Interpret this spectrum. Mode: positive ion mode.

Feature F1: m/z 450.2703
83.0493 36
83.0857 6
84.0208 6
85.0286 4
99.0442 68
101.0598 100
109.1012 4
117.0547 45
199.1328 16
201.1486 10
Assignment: Tentative composition C21H40NO9+. Confidence 0.72. RT 621 s.
Fragment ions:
- 83.0493 C5H7O+
- 83.0857 C6H11+
- 85.0286 C4H5O2+
- 99.0442 C5H7O2+
- 101.0598 C5H9O2+
- 117.0547 C5H9O3+
- 199.1328 C11H19O3+
- 201.1486 C11H21O3+

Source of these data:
Source given for the study: environmental samples
Mass spectrometer: Q Exactive
Study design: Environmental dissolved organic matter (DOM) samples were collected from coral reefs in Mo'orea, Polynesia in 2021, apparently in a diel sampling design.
Setting: coral reef
Material: reef water dissolved organic matter
Study: Moorea2021 Diel PearlJam Recharge
Keywords: Coral reefs, DOM
